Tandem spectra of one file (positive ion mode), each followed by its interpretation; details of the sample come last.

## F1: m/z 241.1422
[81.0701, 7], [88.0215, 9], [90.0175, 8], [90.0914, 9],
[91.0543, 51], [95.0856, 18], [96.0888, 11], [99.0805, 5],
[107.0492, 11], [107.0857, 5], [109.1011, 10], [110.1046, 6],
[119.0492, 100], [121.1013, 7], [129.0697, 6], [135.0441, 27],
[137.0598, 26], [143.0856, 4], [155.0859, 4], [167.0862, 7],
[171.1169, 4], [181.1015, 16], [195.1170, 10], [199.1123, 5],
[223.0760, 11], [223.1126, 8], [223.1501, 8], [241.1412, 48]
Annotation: Precursor loses C5H8O4 to 109.1011, C6H10O4 to 95.0856. Small ions: 121.1013 C9H13+, 109.1011 C8H13+, 107.0857 C8H11+, 95.0856 C7H11+, 91.0543 C7H7+, 90.0914 C4H12NO+, 81.0701 C6H9+. Retention 3.9 min.

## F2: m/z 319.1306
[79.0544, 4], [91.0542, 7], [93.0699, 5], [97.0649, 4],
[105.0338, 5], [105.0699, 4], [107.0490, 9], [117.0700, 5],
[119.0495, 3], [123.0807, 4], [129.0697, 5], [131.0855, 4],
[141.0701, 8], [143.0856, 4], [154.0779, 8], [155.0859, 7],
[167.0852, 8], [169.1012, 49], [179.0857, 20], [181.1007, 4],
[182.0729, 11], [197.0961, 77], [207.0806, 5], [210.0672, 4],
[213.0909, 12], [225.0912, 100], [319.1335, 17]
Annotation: Small ions: 155.0859 C12H11+, 141.0701 C11H9+, 91.0542 C7H7+. Tentative formulas, best first: C21H19O3+ (100% of fragment height). Retention 4.0 min.

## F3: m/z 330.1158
[81.0701, 5] = C6H9+, [91.0543, 7] = C7H7+, [93.0698, 5] = C7H9+, [95.0855, 6] = C7H11+,
[97.0647, 10] = C6H9O+, [99.0439, 5] = C5H7O2+, [105.0335, 6] = C7H5O+, [107.0491, 4] = C7H7O+,
[116.0704, 8] = C5H10NO2+, [117.0699, 4] = C9H9+, [119.0856, 6] = C9H11+, [121.1010, 4] = C9H13+,
[123.0803, 8] = C8H11O+, [131.0856, 5] = C10H11+ (loss of C8H9NO3S), [141.0697, 6] = C11H9+ (loss of C7H11NO3S), [157.0647, 4] = C11H9O+ (loss of C7H11NO2S),
[167.0850, 6] = C13H11+ (loss of C5H9NO3S), [169.1012, 39] = C13H13+ (loss of C5H7NO3S), [179.0855, 18] = C14H11+ (loss of C4H9NO3S), [181.0643, 4] = C13H9O+ (loss of C5H11NO2S),
[182.0729, 11], [197.0961, 76] = C14H13O+ (loss of C4H7NO2S), [225.0912, 100] = C15H13O2+ (loss of C3H7NOS), [267.1400, 4] = C18H19O2+ (loss of HNOS),
[270.1494, 5] = C17H20NO2+ (loss of COS), [294.1570, 5], [295.1347, 6], [330.1157, 78] = C18H20NO3S+ precursor
Annotation: Ion formula probably C18H20NO3S+. Estimated probability 0.84. Retention 3.9 min.

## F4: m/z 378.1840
[117.0699, 53] = C9H9+, [230.0967, 3], [243.1044, 4], [244.1123, 49] = C18H14N+ (loss of C9H10O),
[246.0809, 3], [360.1748, 100] = C27H22N+ (loss of H2O)
Annotation: Ion formula probably C27H24NO+. This ion alone may not settle the call. Estimated probability 0.69. Retention 4.0 min.

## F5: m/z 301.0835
[88.0395, 7], [91.0542, 4], [97.0650, 3], [105.0336, 8] = C7H5O+ (loss of C11H9NaO2),
[117.0700, 5] = C9H9+ (loss of C9H5NaO3), [123.0802, 4], [131.0850, 3], [153.0909, 4],
[169.0261, 100] = C9H6NaO2+ (loss of C9H8O), [197.1532, 4], [209.1536, 17], [210.1127, 4],
[256.2274, 8], [283.1364, 3], [283.1672, 3], [284.1857, 48],
[301.0837, 67] = C18H14NaO3+ precursor
Annotation: C18H14NaO3+; most likely C18H14O3 as [M+Na]+. No structure assigned. This ion alone may not settle the call. Estimated probability 0.83. Retention 3.8 min.

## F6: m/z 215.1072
[81.0702, 14] = C6H9+ (loss of C8H6O2), [91.0543, 17] = C7H7+ (loss of C7H8O2), [95.0491, 20] = C6H7O+ (loss of C8H8O), [95.0857, 18] = C7H11+ (loss of C7H4O2),
[97.0649, 17] = C6H9O+ (loss of C8H6O), [105.0335, 38] = C7H5O+ (loss of C7H10O), [107.0491, 12] = C7H7O+ (loss of C7H8O), [108.0527, 15],
[109.0649, 48] = C7H9O+ (loss of C7H6O), [109.1013, 8], [117.0699, 5] = C9H9+ (loss of C5H6O2), [119.0493, 5] = C8H7O+ (loss of C6H8O),
[120.0526, 6], [121.0648, 5] = C8H9O+ (loss of C6H6O), [121.1012, 7], [123.0804, 38] = C8H11O+ (loss of C6H4O),
[129.0697, 11] = C10H9+ (loss of C4H6O2), [133.0650, 10] = C9H9O+ (loss of C5H6O), [137.0598, 45] = C8H9O2+ (loss of C6H6), [141.0697, 21] = C11H9+ (loss of C3H6O2),
[155.0855, 42] = C12H11+ (loss of C2H4O2), [157.1014, 6] = C12H13+ (loss of C2H2O2), [169.1017, 24] = C13H13+ (loss of CH2O2), [179.0855, 8] = C14H11+ (loss of 2 H2O),
[182.9763, 31], [197.0964, 64] = C14H13O+ (loss of H2O), [197.1327, 8], [215.1081, 100] = C14H15O2+ precursor
Annotation: C14H15O2+; most likely C14H14O2 as [M+H]+. No structure assigned. Estimated probability 0.82. Retention 3.8 min.

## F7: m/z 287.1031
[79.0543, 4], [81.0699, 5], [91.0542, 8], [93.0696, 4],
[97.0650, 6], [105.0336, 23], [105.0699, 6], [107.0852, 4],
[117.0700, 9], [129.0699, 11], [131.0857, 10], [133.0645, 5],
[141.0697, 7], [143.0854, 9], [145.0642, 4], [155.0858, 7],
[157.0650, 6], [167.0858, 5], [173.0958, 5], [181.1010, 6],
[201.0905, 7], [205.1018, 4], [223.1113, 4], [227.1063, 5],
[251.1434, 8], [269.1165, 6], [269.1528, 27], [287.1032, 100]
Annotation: Small ions: 155.0858 C12H11+, 131.0857 C10H11+, 129.0699 C10H9+, 117.0700 C9H9+, 105.0699 C8H9+, 91.0542 C7H7+, 81.0699 C6H9+, 79.0543 C6H7+. Retention 3.9 min.

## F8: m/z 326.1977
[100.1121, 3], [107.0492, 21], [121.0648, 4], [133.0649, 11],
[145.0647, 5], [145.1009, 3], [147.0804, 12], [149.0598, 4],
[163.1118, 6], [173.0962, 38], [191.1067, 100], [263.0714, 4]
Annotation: Tentative formulas, best first: C17H28NO5+ (87% of fragment height). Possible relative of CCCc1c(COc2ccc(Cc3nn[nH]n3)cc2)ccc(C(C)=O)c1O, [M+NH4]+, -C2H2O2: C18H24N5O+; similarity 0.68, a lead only. Retention 3.8 min.

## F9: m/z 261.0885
[81.0697, 3], [91.0543, 7] = C7H7+ (loss of C11H6O2), [93.0695, 4], [95.0487, 4] = C6H7O+ (loss of C12H6O),
[95.0851, 4], [105.0336, 9] = C7H5O+ (loss of C11H8O), [105.0695, 5], [115.0541, 14] = C9H7+ (loss of C9H6O2),
[117.0696, 6], [123.0796, 5], [131.0848, 4], [133.0274, 3] = C8H5O2+ (loss of C10H8),
[133.0641, 3], [147.0793, 3], [155.0846, 4], [162.1268, 3],
[179.0271, 7], [183.1155, 4], [197.1309, 5], [205.1013, 15] = C16H13+ (loss of C2O2),
[215.0858, 45] = C17H11+ (loss of CH2O2), [217.0996, 5] = C17H13+ (loss of CO2), [225.1254, 4], [233.0963, 33] = C17H13O+ (loss of CO),
[243.0794, 16] = C18H11O+ (loss of H2O), [243.1376, 8], [244.0866, 4], [261.0886, 100] = C18H13O2+ precursor
Annotation: Ion formula probably C18H13O2+. Estimated probability 0.63. Retention 3.8 min.

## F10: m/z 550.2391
[91.0545, 17] = C7H7+, [107.0491, 33] = C7H7O+, [119.0491, 24] = C8H7O+, [121.0651, 32] = C8H9O+,
[135.0438, 15] = C8H7O2+, [137.0597, 100] = C8H9O2+, [145.0649, 15] = C10H9O+, [167.0703, 21] = C9H11O3+,
[197.0957, 18] = C14H13O+, [209.0962, 15] = C15H13O+, [213.0913, 14] = C14H13O2+, [225.0910, 63] = C15H13O2+,
[237.0910, 46] = C16H13O2+, [239.1058, 28] = C16H15O2+, [253.0859, 37] = C16H13O3+, [255.1024, 40] = C16H15O3+,
[267.1013, 14] = C17H15O3+, [276.1952, 16] = C17H26NO2+, [331.1312, 19] = C22H19O3+, [343.1335, 53] = C23H19O3+,
[345.1495, 13] = C23H21O3+, [355.1326, 28] = C24H19O3+ (loss of C7H17NO5), [359.1292, 15] = C23H19O4+ (loss of C8H17NO4), [361.1438, 47] = C23H21O4+ (loss of C8H15NO4),
[373.1432, 80] = C24H21O4+ (loss of C7H15NO4), [449.1744, 50] = C30H25O4+ (loss of CH11NO4), [461.1749, 75] = C31H25O4+ (loss of H11NO4), [479.1853, 88] = C31H27O5+ (loss of H9NO3)
Annotation: Tentatively OCc1cc(Cc2cc(Cc3cc(CO)c(O)c(Cc4cccc(CO)c4O)c3)cc(CO)c2O)ccc1O or a related isomer (C31H32O8, [M+NH4]+). Estimated probability 0.51. Retention 3.9 min.

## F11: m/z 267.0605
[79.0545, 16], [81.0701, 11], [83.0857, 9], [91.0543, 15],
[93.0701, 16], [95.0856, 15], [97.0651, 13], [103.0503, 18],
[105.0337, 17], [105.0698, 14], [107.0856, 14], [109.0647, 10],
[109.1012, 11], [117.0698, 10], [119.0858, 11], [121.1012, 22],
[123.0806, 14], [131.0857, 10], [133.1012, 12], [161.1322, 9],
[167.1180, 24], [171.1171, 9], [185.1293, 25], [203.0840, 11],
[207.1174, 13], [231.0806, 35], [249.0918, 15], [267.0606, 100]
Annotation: Small ions: 131.0857 C10H11+, 109.1012 C8H13+, 107.0856 C8H11+, 105.0698 C8H9+, 95.0856 C7H11+, 91.0543 C7H7+, 83.0857 C6H11+, 81.0701 C6H9+, 79.0545 C6H7+. Retention 4.0 min.

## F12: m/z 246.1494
[91.0542, 24] = C7H7+ (loss of C8H13NO2), [98.0965, 13] = C6H12N+ (loss of C9H8O2), [119.0492, 100] = C8H7O+ (loss of C7H13NO), [136.0759, 6] = C8H10NO+ (loss of C7H10O),
[137.0598, 26] = C8H9O2+ (loss of C7H11N), [218.1086, 3], [218.1542, 75] = C14H20NO+ (loss of CO), [246.1499, 16] = C15H20NO2+ precursor
Annotation: Ion formula probably C15H20NO2+. This ion alone may not settle the call. Estimated probability 0.63. Retention 3.8 min.

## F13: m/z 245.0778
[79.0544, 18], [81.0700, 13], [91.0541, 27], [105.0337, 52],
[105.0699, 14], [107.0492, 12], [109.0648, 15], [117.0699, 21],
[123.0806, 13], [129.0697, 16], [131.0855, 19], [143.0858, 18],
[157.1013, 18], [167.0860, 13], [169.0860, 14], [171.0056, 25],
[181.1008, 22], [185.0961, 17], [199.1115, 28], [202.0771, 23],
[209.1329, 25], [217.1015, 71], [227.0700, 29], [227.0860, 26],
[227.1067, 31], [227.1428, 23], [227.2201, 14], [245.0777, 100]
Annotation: Small ions: 143.0858 C11H11+, 131.0855 C10H11+, 117.0699 C9H9+, 105.0699 C8H9+, 81.0700 C6H9+, 79.0544 C6H7+. Retention 4.0 min.

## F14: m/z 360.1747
[115.0542, 2], [117.0699, 67] = C9H9+, [230.0964, 4] = C17H12N+ (loss of C10H10), [243.1039, 5],
[244.1122, 61] = C18H14N+ (loss of C9H8), [360.1749, 100] = C27H22N+ precursor
Annotation: C27H22N+; most likely C27H21N as [M+H]+. No structure assigned. Estimated probability 0.74. Retention 4.0 min.

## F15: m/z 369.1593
[79.0542, 5] = C6H7+, [91.0543, 7] = C7H7+, [95.0855, 4] = C7H11+, [105.0333, 7] = C7H5O+,
[105.0697, 5] = C8H9+, [107.0488, 4] = C7H7O+, [107.0853, 6] = C8H11+, [117.0697, 3] = C9H9+,
[119.0492, 17] = C8H7O+, [119.0853, 4] = C9H11+, [121.1008, 3] = C9H13+, [123.0417, 9],
[123.0800, 6] = C8H11O+, [129.0694, 6] = C10H9+, [131.0488, 4] = C9H7O+, [131.0853, 4] = C10H11+,
[133.0642, 4] = C9H9O+, [137.0594, 7] = C8H9O2+, [143.0853, 4] = C11H11+, [151.0323, 4] = C7H7N2S+,
[167.0849, 4], [209.0788, 7], [213.0913, 3] = C14H13O2+ (loss of C7H12N2S), [233.1114, 20] = C13H17N2S+ (loss of C8H8O2),
[295.1512, 4] = C20H23S+ (loss of CH2N2O2), [351.1556, 30] = C21H23N2OS+ (loss of H2O), [351.1967, 4], [369.1644, 100] = C21H25N2O2S+ precursor
Annotation: C21H25N2O2S+; most likely C21H24N2O2S as [M+H]+. No structure assigned. This scan alone may not settle the call. Estimated probability 0.77. Retention 3.9 min.

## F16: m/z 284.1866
[79.0545, 11] = C6H7+, [81.0703, 13] = C6H9+, [88.0395, 48] = C3H6NO2+ (loss of C12H20O2), [93.0704, 10] = C7H9+ (loss of C8H17NO4),
[95.0858, 12] = C7H11+ (loss of C8H15NO4), [109.1017, 10] = C8H13+ (loss of C7H13NO4), [119.0858, 11] = C9H11+ (loss of C6H15NO4), [122.0599, 14] = C7H8NO+ (loss of C8H18O3),
[123.0805, 27] = C8H11O+ (loss of C7H15NO3), [141.0908, 15] = C8H13O2+ (loss of C7H13NO2), [145.1012, 25] = C11H13+ (loss of C4H13NO4), [153.0909, 17] = C9H13O2+ (loss of C6H13NO2),
[154.0502, 12] = C7H8NO3+ (loss of C8H18O), [169.1019, 12] = C13H13+ (loss of C2H13NO4), [171.1171, 12] = C13H15+ (loss of C2H11NO4), [178.0868, 10],
[179.1431, 14] = C12H19O+ (loss of C3H7NO3), [181.9733, 13], [197.0957, 17], [197.1532, 21] = C12H21O2+ (loss of C3H5NO2),
[209.1537, 100] = C13H21O2+ (loss of C2H5NO2), [210.1131, 25] = C11H16NO3+ (loss of C4H10O), [225.0914, 12], [231.1392, 11] = C15H19O2+ (loss of 2 H2O + NH3),
[249.0910, 14], [249.1493, 11] = C15H21O3+ (loss of H2O + NH3), [266.1556, 10], [284.1870, 86] = C15H26NO4+ precursor
Annotation: Ion formula probably C15H26NO4+. Estimated probability 0.82. Retention 3.8 min.

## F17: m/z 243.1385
[79.0544, 3], [81.0701, 4], [91.0543, 14] = C7H7+ (loss of C9H12O2), [93.0698, 5] = C7H9+ (loss of C9H10O2),
[95.0492, 7] = C6H7O+ (loss of C10H12O), [95.0855, 25] = C7H11+ (loss of C9H8O2), [97.0647, 3], [105.0335, 37] = C7H5O+ (loss of C9H14O),
[105.0698, 12] = C8H9+ (loss of C8H10O2), [121.0286, 4], [121.0652, 3], [123.0804, 63] = C8H11O+ (loss of C8H8O),
[129.0699, 6] = C10H9+ (loss of C6H10O2), [133.0648, 14] = C9H9O+ (loss of C7H10O), [141.0698, 3], [147.0805, 100] = C10H11O+ (loss of C6H8O),
[155.0857, 4] = C12H11+ (loss of C4H8O2), [175.0755, 34] = C11H11O2+ (loss of C5H8), [179.0856, 5] = C14H11+ (loss of C2H8O2), [183.1170, 4] = C14H15+ (loss of C2H4O2),
[197.0962, 6] = C14H13O+ (loss of C2H6O), [197.1325, 3], [207.1176, 4] = C16H15+ (loss of 2 H2O), [225.0919, 7],
[225.1277, 7] = C16H17O+ (loss of H2O), [243.1383, 13] = C16H19O2+ precursor
Annotation: C16H19O2+; most likely C16H18O2 as [M+H]+. No structure assigned. Estimated probability 0.73. Retention 4.0 min.
Structure candidates for C16H18O2 [M+H]+, most likely first: C#CCCCC(=O)CCCC(=O)c1ccccc1 (in silico): 0.11; none of these: 0.89

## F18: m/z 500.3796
[99.0805, 4] = C6H11O+, [101.0962, 4], [115.0755, 9] = C6H11O2+, [117.0911, 100] = C6H13O2+,
[175.1329, 41] = C9H19O3+, [233.1746, 15] = C12H25O4+, [291.2162, 4], [483.3524, 7] = C24H51O9+ (loss of NH3)
Annotation: Likely PPG (8), CC(O)COC(C)COC(C)COC(C)COC(C)COC(C)COC(C)COC(C)CO (C24H50O9, [M+NH4]+). Estimated probability 0.77. Retention 3.8 min.
Structure candidates for C24H50O9 [M+NH4]+, most likely first: PPG (8), CC(O)COC(C)COC(C)COC(C)COC(C)COC(C)COC(C)COC(C)CO: 0.77; OCCCOCCCOCCCOCCCOCCCOCCCOCCCOCCCO: 0.05; CC(O)COC(C)COC(C)COC(C)COCC(C)OCC(C)OCC(C)OCC(C)O: 0.04; none of these: 0.14

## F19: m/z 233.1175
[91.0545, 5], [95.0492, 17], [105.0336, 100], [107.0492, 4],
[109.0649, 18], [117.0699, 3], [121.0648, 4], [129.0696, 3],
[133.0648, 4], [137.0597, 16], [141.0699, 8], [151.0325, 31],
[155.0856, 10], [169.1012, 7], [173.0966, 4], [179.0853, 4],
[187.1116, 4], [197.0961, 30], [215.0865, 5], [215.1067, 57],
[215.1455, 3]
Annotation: Precursor loses H2O to 215.1067, 2 H2O to 197.0961. Small ions: 155.0856 C12H11+, 141.0699 C11H9+, 91.0545 C7H7+. Retention 3.8 min.

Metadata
Sample origin: Marinobacter
Mass spectrometer: Q Exactive
Preparation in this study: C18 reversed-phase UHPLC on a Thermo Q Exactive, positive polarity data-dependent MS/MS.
Study: Bacterial inhibitory zone exp 20190118
Repository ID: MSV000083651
